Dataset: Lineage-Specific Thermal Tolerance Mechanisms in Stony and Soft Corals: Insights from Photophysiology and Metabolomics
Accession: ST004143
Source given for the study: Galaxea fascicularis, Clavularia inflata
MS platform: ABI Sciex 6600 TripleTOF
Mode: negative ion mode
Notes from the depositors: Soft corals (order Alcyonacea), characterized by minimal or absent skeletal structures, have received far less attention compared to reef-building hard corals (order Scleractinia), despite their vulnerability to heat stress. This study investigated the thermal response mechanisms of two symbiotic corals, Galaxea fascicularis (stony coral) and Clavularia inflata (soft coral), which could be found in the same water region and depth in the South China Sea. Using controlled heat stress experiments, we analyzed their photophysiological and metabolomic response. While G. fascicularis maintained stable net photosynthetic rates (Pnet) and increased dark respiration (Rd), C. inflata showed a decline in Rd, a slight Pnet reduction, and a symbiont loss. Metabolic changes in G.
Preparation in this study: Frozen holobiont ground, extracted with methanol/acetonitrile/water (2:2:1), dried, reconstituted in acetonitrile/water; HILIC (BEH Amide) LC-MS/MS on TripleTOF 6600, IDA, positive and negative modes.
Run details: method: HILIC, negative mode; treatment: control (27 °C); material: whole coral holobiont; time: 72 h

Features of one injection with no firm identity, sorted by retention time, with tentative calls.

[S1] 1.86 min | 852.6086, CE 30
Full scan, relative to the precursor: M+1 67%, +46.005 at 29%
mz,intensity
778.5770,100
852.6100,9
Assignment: Likely the lipid PC O-38:6 (C46H82NO7P, [M+CH3COO]-). The selected precursor is its M+2 isotope peak. Confidence 0.71.

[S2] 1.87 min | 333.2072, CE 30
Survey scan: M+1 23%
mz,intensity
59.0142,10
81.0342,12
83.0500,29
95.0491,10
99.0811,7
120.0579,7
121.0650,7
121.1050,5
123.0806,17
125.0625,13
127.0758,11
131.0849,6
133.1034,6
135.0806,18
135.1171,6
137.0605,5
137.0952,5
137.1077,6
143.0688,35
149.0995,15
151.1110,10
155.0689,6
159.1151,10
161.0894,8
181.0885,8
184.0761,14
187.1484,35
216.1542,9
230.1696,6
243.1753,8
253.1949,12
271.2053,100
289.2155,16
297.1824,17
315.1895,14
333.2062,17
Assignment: C20H29O4-; most likely C20H30O4 as [M-H]-. No structure assigned. A better scan would help confirm this. Confidence 0.77.
Fragment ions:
  333.2062 C20H29O4- precursor
  271.2053 C19H27O- (CH2O3 lost)
  253.1949 C19H25- (CH4O4 lost)
  243.1753 C17H23O- (C3H6O3 lost)
  187.1484 C14H19-
  137.0605 C8H9O2-
  135.1171 C10H15-
  135.0806 C9H11O-
  127.0758 C7H11O2-
  123.0806 C8H11O-
  121.0650 C8H9O-
  99.0811 C6H11O-
  83.0500 C5H7O-
  81.0342 C5H5O-
  59.0142 C2H3O2-

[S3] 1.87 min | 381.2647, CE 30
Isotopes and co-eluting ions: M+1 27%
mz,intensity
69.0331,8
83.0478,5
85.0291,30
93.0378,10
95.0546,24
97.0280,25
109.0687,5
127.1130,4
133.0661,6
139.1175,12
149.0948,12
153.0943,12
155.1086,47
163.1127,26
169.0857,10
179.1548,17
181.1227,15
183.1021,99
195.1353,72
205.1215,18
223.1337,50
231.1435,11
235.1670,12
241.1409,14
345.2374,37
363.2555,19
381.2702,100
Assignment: C22H37O5-; most likely C22H38O5 as [M-H]-. No structure assigned. Class: Fatty Acyls. Confidence 0.82.
Fragment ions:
  363.2555 C22H35O4- (H2O lost)
  223.1337 C13H19O3-
  183.1021 C10H15O3-
  181.1227 C11H17O2-
  163.1127 C11H15O-
  155.1086 C9H15O2-
  133.0661 C9H9O-
  127.1130 C8H15O-
  85.0291 C4H5O2-

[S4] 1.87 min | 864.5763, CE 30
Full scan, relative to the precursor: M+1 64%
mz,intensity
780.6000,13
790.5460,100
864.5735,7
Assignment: Composition C48H83NO10P-; not identified further.

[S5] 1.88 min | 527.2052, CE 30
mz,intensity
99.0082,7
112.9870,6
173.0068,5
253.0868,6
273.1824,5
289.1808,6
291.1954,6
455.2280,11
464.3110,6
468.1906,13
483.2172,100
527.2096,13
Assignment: Losses from the precursor: CO2 to 483.2172. Low-mass fragments fit 99.0082 C4H3O3-. No confident formula. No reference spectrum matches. The spectrum may be mixed.

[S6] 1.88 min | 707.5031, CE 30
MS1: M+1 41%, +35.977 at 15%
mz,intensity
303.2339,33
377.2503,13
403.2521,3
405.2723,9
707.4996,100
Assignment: Tentatively the lipid PA O-38:5 (C41H73O7P, [M-H]-). A better scan would help confirm this. Confidence 0.61.
Fragment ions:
  707.4996 C41H72O7P- precursor
  377.2503 C26H33O2-
  303.2339 C20H31O2-

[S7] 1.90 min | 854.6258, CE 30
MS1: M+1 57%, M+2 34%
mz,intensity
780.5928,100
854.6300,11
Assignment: C48H89NO9P-; most likely C46H86NO7P as [M+CH3COO]-. No structure assigned. Class: Glycerophospholipids. Confidence 0.84.
Fragment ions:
  854.6300 C48H89NO9P- precursor
  780.5928 C45H83NO7P- (C3H6O2 lost)

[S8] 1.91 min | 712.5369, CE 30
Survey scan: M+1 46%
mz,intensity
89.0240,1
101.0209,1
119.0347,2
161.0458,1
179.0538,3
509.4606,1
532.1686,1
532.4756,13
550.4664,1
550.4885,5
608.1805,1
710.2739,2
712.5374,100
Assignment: Best ion formula, uncertain: C40H74NO9-. A better scan would help confirm this. Confidence 0.81.
Fragment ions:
  712.5374 C40H74NO9- precursor
  550.4664 C30H64NO7-
  532.4756 C34H62NO3-
  161.0458 C6H9O5-
  119.0347 C4H7O4-
  89.0240 C3H5O3-
